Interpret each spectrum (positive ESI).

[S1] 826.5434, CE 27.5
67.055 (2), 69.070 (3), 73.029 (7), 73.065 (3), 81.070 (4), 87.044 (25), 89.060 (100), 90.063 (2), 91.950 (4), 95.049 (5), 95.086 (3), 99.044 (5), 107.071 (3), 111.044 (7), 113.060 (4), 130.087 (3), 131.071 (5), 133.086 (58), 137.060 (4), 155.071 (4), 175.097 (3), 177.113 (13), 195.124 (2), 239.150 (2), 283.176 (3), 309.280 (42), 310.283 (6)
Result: Best ion formula, uncertain: C41H81NO13P+. This spectrum alone may not be enough to confirm it. (p = 0.69) The spectrum may be mixed. Elutes at 3.3 min.
Assigned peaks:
m/z 73.029 C3H5O2+
m/z 87.044 C4H7O2+
m/z 89.060 C4H9O2+
m/z 95.049 C6H7O+
m/z 99.044 C5H7O2+
m/z 111.044 C6H7O2+
m/z 113.060 C6H9O2+
m/z 131.071 C6H11O3+
m/z 133.086 C6H13O3+
m/z 137.060 C8H9O2+
m/z 177.113 C8H17O4+
m/z 309.280 C20H37O2+

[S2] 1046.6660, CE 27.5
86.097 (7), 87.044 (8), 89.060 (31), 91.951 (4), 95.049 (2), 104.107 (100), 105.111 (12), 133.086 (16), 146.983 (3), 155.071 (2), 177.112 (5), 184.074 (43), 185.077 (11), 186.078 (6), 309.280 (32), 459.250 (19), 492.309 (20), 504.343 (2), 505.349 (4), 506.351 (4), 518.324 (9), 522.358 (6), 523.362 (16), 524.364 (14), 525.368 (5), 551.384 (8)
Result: By mass alone: 104.107 C5H14NO+, 89.060 C4H9O2+, 87.044 C4H7O2+, 86.097 C5H12N+. No formula scored well. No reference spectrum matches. The spectrum may be mixed. Elutes at 3.3 min.

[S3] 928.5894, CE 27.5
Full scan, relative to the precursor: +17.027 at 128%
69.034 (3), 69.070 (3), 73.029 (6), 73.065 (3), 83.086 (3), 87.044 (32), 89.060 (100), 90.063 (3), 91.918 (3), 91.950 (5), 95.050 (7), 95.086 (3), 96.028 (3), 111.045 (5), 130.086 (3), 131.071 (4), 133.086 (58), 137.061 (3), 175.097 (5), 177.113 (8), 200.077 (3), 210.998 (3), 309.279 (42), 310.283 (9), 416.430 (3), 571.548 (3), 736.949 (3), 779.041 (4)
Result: By mass alone: 89.060 C4H9O2+, 87.044 C4H7O2+, 73.029 C3H5O2+. No formula scored well. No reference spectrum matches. Elutes at 3.3 min.

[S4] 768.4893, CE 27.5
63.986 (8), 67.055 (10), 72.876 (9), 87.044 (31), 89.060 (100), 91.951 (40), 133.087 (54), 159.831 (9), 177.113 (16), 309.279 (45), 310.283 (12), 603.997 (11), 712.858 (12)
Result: C34H74NO17+; most likely C34H70O17 as [M+NH4]+. No structure assigned. Class: Organooxygen compounds. (p = 0.77). Elutes at 3.3 min.
Assigned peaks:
m/z 67.055 C5H7+
m/z 87.044 C4H7O2+
m/z 89.060 C4H9O2+
m/z 133.087 C6H13O3+
m/z 177.113 C8H17O4+
m/z 309.279 C20H37O2+
Candidates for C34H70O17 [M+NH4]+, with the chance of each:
CCOCCOCCOCCOCCOCCOCCOCCOCCOCCOCCOCCOCCOCCOCCOCCOCCO (in silico): 14%
something else: 86%

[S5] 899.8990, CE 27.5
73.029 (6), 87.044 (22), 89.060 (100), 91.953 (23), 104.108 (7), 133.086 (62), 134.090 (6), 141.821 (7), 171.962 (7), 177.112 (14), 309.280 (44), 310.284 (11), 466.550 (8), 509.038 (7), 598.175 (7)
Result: By mass alone: 104.108 C5H14NO+, 89.060 C4H9O2+, 87.044 C4H7O2+, 73.029 C3H5O2+. No formula scored well. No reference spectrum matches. The spectrum may be mixed. Elutes at 3.4 min.

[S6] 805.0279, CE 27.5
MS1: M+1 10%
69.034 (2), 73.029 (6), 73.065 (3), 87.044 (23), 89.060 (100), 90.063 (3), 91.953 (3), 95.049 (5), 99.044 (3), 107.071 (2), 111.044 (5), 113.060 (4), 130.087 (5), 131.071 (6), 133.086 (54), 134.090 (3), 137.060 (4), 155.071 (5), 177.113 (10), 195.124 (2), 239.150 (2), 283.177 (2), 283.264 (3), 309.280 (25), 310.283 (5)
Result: By mass alone: 89.060 C4H9O2+, 87.044 C4H7O2+, 73.029 C3H5O2+. No formula scored well. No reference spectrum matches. Elutes at 3.4 min.

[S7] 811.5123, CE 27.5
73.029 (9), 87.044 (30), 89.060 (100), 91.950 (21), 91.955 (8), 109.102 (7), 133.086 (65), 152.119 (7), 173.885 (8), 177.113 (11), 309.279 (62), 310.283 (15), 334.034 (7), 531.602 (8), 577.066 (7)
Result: By mass alone: 109.102 C8H13+, 89.060 C4H9O2+, 87.044 C4H7O2+, 73.029 C3H5O2+. No formula scored well. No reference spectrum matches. The spectrum may be mixed. Elutes at 3.4 min.

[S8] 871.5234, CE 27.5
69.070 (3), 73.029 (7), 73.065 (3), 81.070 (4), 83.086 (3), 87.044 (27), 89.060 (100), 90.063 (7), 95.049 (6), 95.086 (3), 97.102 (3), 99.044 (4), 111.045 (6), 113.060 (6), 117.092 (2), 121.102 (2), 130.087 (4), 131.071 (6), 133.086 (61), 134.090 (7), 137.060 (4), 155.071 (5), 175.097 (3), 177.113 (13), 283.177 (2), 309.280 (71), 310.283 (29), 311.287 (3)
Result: By mass alone: 89.060 C4H9O2+, 87.044 C4H7O2+, 73.029 C3H5O2+. No formula scored well. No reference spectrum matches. The spectrum may be mixed. Elutes at 3.5 min.

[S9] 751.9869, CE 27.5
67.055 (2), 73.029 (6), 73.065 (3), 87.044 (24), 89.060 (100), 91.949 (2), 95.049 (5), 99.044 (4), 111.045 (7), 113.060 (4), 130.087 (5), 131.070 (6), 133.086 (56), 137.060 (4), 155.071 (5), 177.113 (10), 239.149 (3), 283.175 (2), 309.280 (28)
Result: By mass alone: 89.060 C4H9O2+, 87.044 C4H7O2+, 73.029 C3H5O2+. No formula scored well. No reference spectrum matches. The spectrum may be mixed. Elutes at 3.6 min.

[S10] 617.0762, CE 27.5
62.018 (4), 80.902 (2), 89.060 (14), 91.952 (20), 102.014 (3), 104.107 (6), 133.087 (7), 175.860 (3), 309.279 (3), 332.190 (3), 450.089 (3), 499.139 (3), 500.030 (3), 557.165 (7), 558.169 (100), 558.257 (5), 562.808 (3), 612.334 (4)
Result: By mass alone: 104.107 C5H14NO+, 89.060 C4H9O2+. No formula scored well. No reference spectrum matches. The spectrum may be mixed. Elutes at 3.6 min.

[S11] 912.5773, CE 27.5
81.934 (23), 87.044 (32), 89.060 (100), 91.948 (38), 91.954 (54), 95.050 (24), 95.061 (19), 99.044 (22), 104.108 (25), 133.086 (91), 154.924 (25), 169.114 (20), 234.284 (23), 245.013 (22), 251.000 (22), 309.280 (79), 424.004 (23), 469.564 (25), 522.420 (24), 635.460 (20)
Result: By mass alone: 104.108 C5H14NO+, 95.061 C5H7N2+, 89.060 C4H9O2+, 87.044 C4H7O2+. No formula scored well. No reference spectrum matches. The spectrum may be mixed. Elutes at 3.6 min.

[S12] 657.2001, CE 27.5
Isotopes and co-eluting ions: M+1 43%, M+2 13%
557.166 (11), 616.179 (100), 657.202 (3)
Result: No formula scored well. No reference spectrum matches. Elutes at 3.8 min.

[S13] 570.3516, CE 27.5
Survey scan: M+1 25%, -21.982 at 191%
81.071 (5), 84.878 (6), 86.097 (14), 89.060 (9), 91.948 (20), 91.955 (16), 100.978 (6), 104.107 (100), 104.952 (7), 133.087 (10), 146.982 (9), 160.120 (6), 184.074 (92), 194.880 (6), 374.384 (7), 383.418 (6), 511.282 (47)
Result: Ion formula C28H54NNaO7P+; adduct and structure open. Class: Glycerophospholipids. This scan alone may not settle the call. (p = 0.96). Elutes at 3.8 min.
Assigned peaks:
m/z 81.071 C6H9+
m/z 86.097 C5H12N+
m/z 104.107 C5H14NO+
m/z 146.982 C2H5NaO4P+
m/z 511.282 C25H45NaO7P+ (C3H9N lost)

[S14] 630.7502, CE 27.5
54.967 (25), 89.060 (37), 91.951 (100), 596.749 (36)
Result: Reads as inorganic or metal-containing ion. (p = 0.65) The spectrum may be mixed. Elutes at 3.8 min.

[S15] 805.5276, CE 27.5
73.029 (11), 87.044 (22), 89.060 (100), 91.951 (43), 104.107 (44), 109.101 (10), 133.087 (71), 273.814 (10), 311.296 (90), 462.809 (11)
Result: By mass alone: 109.101 C8H13+, 104.107 C5H14NO+, 89.060 C4H9O2+, 87.044 C4H7O2+, 73.029 C3H5O2+. No formula scored well. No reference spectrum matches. Elutes at 4.1 min.

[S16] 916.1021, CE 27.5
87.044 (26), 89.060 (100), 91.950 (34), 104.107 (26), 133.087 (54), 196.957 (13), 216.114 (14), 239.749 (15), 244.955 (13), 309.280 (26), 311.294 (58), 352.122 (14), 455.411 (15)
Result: By mass alone: 104.107 C5H14NO+, 89.060 C4H9O2+, 87.044 C4H7O2+. No formula scored well. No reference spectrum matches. Elutes at 4.1 min.

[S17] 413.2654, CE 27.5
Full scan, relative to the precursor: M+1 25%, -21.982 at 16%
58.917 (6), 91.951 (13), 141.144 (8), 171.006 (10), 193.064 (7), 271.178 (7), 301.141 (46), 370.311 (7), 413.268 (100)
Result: Tentatively Dioctyl Phthalate, CCCCCCCCOC(=O)c1ccccc1C(=O)OCCCCCCCC or a related isomer (C24H38O4, [M+Na]+). Class: Benzene and substituted derivatives. (p = 0.66). Elutes at 4.9 min.
Assigned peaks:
m/z 301.141 C16H22NaO4+
m/z 413.268 precursor
Candidates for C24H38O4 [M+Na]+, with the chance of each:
Dioctyl Phthalate, CCCCCCCCOC(=O)c1ccccc1C(=O)OCCCCCCCC: 49%
Diisooctyl phthalate, CC(C)CCCCCOC(=O)c1ccccc1C(=O)OCCCCCC(C)C: 5%
something else: 46%

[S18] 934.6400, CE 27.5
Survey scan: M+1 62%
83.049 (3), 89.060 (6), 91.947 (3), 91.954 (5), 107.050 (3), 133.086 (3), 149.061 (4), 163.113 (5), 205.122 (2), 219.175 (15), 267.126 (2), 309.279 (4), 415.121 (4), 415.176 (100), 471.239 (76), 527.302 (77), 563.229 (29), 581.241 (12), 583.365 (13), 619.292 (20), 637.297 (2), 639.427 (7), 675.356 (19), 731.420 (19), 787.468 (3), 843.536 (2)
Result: [M+NH4]+ of C56H84O10; best candidate, uncertain: CC(C)(C)c1cc(CCC(=O)OCC(CO)(COC(=O)CCc2cc(C(C)(C)C)c(O)c(C(C)(C)C)c2)COC(=O)CCc2cc(C(C)(C)C)c(O)c(C(C)(C)C)c2)cc(C(C)(C)C)c1O. (p = 0.69). Elutes at 5.2 min.
Assigned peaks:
m/z 163.113 C11H15O+
m/z 219.175 C15H23O+
m/z 309.279 C20H37O2+
m/z 415.176 C23H27O7+
m/z 471.239 C27H35O7+
m/z 527.302 C31H43O7+
m/z 581.241 C32H37O10+
m/z 583.365 C35H51O7+
m/z 639.427 C39H59O7+
Candidates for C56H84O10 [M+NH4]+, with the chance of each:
CC(C)(C)c1cc(CCC(=O)OCC(CO)(COC(=O)CCc2cc(C(C)(C)C)c(O)c(C(C)(C)C)c2)COC(=O)CCc2cc(C(C)(C)C)c(O)c(C(C)(C)C)c2)cc(C(C)(C)C)c1O: 69%
something else: 31%

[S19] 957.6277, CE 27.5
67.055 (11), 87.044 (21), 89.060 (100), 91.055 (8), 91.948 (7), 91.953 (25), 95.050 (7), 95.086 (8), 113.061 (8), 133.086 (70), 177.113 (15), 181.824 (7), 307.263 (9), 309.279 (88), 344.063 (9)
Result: By mass alone: 95.086 C7H11+, 91.055 C7H7+, 89.060 C4H9O2+, 87.044 C4H7O2+, 67.055 C5H7+. No formula scored well. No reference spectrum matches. The spectrum may be mixed. Elutes at 5.7 min.

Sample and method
Organism or sample type: Mus musculus
MS platform: Thermo Q Exactive Orbitrap
Medium: high-fat diet
Treatment: dimethyl fumarate
Material: blood plasma
Sample: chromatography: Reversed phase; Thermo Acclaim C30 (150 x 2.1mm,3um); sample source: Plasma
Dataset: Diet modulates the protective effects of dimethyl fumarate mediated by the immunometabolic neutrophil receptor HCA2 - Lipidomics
